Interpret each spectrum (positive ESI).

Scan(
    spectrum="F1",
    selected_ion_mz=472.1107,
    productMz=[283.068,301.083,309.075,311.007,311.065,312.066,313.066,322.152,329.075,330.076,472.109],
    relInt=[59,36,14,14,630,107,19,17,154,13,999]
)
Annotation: [M+Na]+ of C21H18F3N3O5, probably Bictegravir, O=C(NCc1c(F)cc(F)cc1F)c1cn2c(c(O)c1=O)C(=O)N1C3CCC(C3)OC1C2. Likely class: Pyridines and derivatives. Confidence 0.71. Observed at 317 s.
Structure candidates for C21H18F3N3O5 [M+Na]+, most likely first: 71% Bictegravir, O=C(NCc1c(F)cc(F)cc1F)c1cn2c(c(O)c1=O)C(=O)N1C3CCC(C3)OC1C2 | 7% CC1C=CC(O)C2CN1C(=O)c1c(O)c(=O)c(C(=O)NCc3c(F)cc(F)cc3F)cn12 | 4% O=C(NCc1c(F)cc(F)cc1F)c1cn2c(c(O)c1=O)C(=O)N1CCC3CC3OC1C2 | 18% something else

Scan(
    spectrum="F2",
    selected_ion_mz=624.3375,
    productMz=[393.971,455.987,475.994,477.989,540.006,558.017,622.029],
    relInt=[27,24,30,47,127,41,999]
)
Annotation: Tentative composition C32H50NO11+. This spectrum alone may not be enough to confirm it. Much of the strong signal is not assigned to this ion. Observed at 281 s.

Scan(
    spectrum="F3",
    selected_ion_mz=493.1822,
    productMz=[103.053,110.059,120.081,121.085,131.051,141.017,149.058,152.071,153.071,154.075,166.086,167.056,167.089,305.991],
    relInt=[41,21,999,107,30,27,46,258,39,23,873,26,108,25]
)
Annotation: Low-mass fragments fit 152.071 C8H10NO2+, 120.081 C8H10N+. Commonly read as 120.081 (phenylalanine immonium), though other structures fit. Observed at 32 s.

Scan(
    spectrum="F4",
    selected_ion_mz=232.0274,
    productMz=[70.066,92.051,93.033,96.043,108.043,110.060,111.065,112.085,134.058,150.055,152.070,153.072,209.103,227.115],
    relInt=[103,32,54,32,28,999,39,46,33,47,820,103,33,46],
    ion=["C4H8N+","","C6H5O+","","","C6H8NO+","","","","C8H8NO2+ (*Oc1ccc(NC(C)=O)cc1)","C8H10NO2+ (*Oc1ccc(NC(C)=O)cc1)","","",""]
)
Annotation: [M+H]+ of C8H9NO5S, probably Paracetamol sulfate, CC(=O)Nc1ccc(OS(=O)(=O)O)cc1. Likely class: Organic sulfuric acids and derivatives. Confidence 0.75. Observed at 28 s.
Structure candidates for C8H9NO5S [M+H]+, most likely first: 75% Paracetamol sulfate, CC(=O)Nc1ccc(OS(=O)(=O)O)cc1 | 25% something else

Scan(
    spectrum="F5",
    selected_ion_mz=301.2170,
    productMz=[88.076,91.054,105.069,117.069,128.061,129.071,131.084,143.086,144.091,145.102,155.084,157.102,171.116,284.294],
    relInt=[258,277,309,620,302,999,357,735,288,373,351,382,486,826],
    ion=["","C7H7+","C8H9+","C9H9+","","C10H9+","","C11H11+","","C11H13+","","C12H13+","C13H15+",""]
)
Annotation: Composition C20H29O2+; not identified further. This scan alone may not settle the call. Confidence 0.97. Observed at 382 s.

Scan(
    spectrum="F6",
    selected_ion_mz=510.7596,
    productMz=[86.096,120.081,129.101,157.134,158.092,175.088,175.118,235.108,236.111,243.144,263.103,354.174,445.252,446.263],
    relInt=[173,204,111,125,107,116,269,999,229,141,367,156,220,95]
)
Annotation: Low-mass fragments fit 158.092 C6H12N3O2+, 157.134 C8H17N2O+, 120.081 C8H10N+, 86.096 C5H12N+. Commonly read as 120.081 (phenylalanine immonium), 86.096 (leucine or isoleucine immonium), though other structures fit. Observed at 220 s.

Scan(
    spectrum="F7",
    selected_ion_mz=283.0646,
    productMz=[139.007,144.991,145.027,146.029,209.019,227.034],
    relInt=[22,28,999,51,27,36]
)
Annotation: Candidate ion formulas, none certain: C14H11N4OS+ (score 0.43, explains 61%). Observed at 317 s.

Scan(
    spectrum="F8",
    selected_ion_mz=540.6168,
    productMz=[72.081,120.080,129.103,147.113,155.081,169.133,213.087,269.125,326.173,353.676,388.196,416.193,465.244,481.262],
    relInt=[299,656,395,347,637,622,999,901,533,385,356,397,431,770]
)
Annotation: Low-mass fragments fit 155.081 C7H11N2O2+, 147.113 C6H15N2O2+, 129.103 C6H13N2O+, 120.080 C8H10N+, 72.081 C4H10N+. Commonly read as 120.080 (phenylalanine immonium), though other structures fit. Observed at 229 s.

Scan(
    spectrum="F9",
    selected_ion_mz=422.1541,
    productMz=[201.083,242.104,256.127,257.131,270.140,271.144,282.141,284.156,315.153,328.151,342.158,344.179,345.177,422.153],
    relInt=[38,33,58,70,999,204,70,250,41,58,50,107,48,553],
    ion=["","","C12H19FN3S+","C12H21N2O2S+","C16H17FN3+","","","C17H19FN3+","","","","","","C20H25FN3O4S+ (precursor)"]
)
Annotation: [M+H]+ of C20H24FN3O4S; a weak lead is CC(C)c1nc(N(C)S(C)(=O)=O)nc(-c2ccc(F)cc2)c1C=CC1OCCO1 or something close to it. Confidence 0.52. Observed at 388 s.

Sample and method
Organism or sample type: Homo sapiens
Mass spectrometer: maXis
Extract: ethanol-water (9:1)
Method: C18 reverse phase, positive ESI, Bruker maXis Impact HD
Material: blood plasma
Clinical group: AIDS
Dataset: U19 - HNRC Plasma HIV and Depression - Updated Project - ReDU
